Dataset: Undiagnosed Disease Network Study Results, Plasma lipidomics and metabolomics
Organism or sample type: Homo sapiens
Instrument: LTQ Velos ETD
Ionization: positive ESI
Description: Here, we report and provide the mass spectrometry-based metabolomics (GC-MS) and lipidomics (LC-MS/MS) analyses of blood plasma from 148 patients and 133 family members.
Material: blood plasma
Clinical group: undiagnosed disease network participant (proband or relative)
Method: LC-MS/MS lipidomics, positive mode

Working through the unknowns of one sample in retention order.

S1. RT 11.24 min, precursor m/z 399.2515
strong (>30%): 299.1779 [C16H28O3P+ (C2H12O4 lost)]
medium (5-30%): 199.0578 381.2414 [C18H38O6P+ (H2O lost)]
weak (<5%): 225.0898 255.1464 267.2279 269.2191 299.8161 311.1965 339.1859 353.3143
Assignment: Likely Tri(butoxyethyl)phosphate, CCCCOCCOP(=O)(OCCOCCCC)OCCOCCCC (C18H39O7P, [M+H]+). Class: Organic phosphoric acids and derivatives. A better scan would help confirm this.
Candidates for C18H39O7P [M+H]+, with the chance of each: Tri(butoxyethyl)phosphate, CCCCOCCOP(=O)(OCCOCCCC)OCCOCCCC: 0.85; other: 0.15

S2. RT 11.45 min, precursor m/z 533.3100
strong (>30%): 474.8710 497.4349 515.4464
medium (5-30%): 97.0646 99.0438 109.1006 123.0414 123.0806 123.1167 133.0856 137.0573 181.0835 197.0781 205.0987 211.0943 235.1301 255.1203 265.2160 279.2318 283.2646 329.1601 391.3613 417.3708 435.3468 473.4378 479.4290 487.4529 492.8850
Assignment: Best ion formula, uncertain: C30H45O8+. A better scan would help confirm this.

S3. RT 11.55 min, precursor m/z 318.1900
strong (>30%): 157.0768 301.1873
medium (5-30%): 97.0929 99.0604 101.1402 113.0671 115.0711 127.1312 169.0856 [C9H13O3+ (C6H15NO3 lost)] 283.1021
weak (<5%): 111.1274 123.1631 125.0812 137.1461 141.1544 143.1248 155.1157 165.0988 167.1806 171.1666 183.1212 187.1447 191.1165 203.1675 243.1789 255.2339 258.3252 273.2039
Assignment: Ion formula C15H28NO6+; adduct and structure open. A better scan would help confirm this.

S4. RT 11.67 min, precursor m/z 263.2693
strong (>30%): 132.1384 [C7H18NO+ (C7H17NO lost)]
medium (5-30%): 104.9921 245.1533
weak (<5%): 95.0850 107.0855 109.0648 109.1011 111.0437 121.1010 123.0804 123.1170 133.1010 135.0807 135.1166 137.0963 146.1542 151.0751 175.1120 203.1070 203.1422 205.0850 205.1223 217.1221 217.1585 227.1435 245.1168 245.1895 245.2270
Assignment: Best ion formula, uncertain: C14H35N2O2+.

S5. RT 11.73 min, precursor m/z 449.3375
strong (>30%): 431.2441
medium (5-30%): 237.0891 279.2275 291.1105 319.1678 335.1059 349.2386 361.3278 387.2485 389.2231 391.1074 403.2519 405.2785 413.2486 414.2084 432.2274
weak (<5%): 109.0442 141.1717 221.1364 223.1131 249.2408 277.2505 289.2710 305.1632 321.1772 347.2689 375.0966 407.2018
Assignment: Best ion formula, uncertain: C26H45N2O4+. A better scan would help confirm this.

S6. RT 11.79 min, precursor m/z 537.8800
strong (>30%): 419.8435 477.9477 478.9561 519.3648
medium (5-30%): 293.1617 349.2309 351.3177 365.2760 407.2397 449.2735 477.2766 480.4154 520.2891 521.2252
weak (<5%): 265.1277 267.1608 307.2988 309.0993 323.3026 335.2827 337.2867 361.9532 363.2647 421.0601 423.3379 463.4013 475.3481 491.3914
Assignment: Likely inorganic or metal-containing ion. A better scan would help confirm this.

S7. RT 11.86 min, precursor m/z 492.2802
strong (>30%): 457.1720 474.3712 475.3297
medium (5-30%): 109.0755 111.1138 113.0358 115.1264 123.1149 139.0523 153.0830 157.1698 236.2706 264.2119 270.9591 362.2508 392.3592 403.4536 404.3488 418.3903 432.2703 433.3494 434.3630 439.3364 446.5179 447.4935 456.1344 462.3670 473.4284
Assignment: By mass alone: 157.1698 C9H21N2+, 109.0755 C6H9N2+.

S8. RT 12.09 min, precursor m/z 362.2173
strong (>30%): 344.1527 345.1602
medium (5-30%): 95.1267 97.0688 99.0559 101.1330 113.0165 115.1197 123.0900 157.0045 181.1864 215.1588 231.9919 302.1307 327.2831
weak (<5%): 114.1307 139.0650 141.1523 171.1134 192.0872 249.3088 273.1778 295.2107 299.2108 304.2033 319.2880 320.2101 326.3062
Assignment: By mass alone: 101.1330 C7H17+, 99.0559 C4H7N2O+.

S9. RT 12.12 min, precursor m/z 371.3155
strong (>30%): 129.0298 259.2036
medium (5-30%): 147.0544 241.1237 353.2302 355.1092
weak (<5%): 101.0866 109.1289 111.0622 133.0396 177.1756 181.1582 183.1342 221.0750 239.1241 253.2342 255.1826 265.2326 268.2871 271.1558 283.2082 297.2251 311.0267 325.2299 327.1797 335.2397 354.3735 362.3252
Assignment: Ion formula C22H43O4+; adduct and structure open. A better scan would help confirm this. Some main peaks are unassigned, so the spectrum may be mixed.

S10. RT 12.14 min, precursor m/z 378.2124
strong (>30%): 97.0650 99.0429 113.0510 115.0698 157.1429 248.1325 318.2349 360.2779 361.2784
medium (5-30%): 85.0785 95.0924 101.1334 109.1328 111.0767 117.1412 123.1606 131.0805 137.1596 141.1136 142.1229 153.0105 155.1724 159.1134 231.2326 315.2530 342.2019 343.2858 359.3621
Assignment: By mass alone: 142.1229 C8H16NO+, 141.1136 C6H13N4+, 97.0650 C6H9O+.

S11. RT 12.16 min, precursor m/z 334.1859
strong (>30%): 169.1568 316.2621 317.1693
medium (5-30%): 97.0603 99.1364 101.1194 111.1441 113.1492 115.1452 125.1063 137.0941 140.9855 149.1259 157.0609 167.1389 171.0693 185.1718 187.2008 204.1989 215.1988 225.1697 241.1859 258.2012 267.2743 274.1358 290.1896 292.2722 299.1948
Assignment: By mass alone: 157.0609 C6H9N2O3+.

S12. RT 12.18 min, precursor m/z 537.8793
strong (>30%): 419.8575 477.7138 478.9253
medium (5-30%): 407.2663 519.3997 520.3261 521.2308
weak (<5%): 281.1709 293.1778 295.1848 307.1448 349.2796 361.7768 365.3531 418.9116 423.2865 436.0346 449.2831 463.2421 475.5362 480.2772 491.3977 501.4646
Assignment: Likely inorganic or metal-containing ion. A better scan would help confirm this.

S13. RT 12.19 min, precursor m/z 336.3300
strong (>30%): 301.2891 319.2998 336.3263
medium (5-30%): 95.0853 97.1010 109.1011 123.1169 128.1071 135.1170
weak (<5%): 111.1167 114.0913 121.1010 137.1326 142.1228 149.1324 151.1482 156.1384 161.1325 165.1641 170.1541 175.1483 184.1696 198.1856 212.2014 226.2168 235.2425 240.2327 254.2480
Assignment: By mass alone: 135.1170 C10H15+, 128.1071 C7H14NO+, 123.1169 C9H15+, 114.0913 C6H12NO+, 111.1167 C8H15+, 109.1011 C8H13+, 97.1010 C7H13+, 95.0853 C7H11+.

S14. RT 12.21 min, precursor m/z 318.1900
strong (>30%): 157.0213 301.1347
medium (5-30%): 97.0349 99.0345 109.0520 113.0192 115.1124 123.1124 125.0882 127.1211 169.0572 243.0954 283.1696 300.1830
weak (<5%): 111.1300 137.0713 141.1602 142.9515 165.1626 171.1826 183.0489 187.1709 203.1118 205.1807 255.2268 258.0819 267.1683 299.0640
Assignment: Ion formula C15H28NO6+; adduct and structure open. A better scan would help confirm this. Some main peaks are unassigned, so the spectrum may be mixed.

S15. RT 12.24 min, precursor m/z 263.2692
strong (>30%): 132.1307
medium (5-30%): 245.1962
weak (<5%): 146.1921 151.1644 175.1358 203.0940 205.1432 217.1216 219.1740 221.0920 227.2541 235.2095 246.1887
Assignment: Best ion formula, uncertain: C14H35N2O2+. A better scan would help confirm this. Some main peaks are unassigned, so the spectrum may be mixed.

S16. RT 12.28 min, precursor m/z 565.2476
strong (>30%): 223.0520 [C11H12O3P+] 271.2057 [C19H27O+] 279.1146 [C15H20O3P+] 453.1229 [C21H27O7P2+ (C8H16 lost)] 509.1854 [C25H35O7P2+ (C4H8 lost)]
medium (5-30%): 104.1069 159.0805 [C11H11O+] 193.0413 213.1639 [C16H21+] 215.1431 [C15H19O+] 241.0625 [C11H14O4P+] 243.1744 [C17H23O+] 297.1253 [C15H22O4P+] 335.1772 [C19H28O3P+] 377.0913 [C15H23O7P2+ (C14H20 lost)] 397.0604 [C17H19O7P2+ (C12H24 lost)] 565.2479 [precursor]
weak (<5%): 121.1012 147.1168 175.0156 184.0734 187.1117 197.1325 205.0413 231.0778 241.1955 281.1298 321.0283
Assignment: Best ion formula, uncertain: C29H43O7P2+.

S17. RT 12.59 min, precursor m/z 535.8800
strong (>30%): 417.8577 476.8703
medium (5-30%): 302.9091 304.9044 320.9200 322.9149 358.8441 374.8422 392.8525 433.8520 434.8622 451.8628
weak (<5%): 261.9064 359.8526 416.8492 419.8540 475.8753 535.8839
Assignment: Likely inorganic or metal-containing ion.

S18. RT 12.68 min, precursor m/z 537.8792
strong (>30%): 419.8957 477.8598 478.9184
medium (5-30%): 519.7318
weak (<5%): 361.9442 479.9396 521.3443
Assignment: Likely inorganic or metal-containing ion.

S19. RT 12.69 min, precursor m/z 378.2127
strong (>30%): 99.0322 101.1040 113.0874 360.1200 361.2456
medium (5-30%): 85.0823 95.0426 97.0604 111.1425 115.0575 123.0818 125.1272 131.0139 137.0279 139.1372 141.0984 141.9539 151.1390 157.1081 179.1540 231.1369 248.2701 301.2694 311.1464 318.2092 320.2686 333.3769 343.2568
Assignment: Best ion formula, uncertain: C17H32NO8+. A better scan would help confirm this.
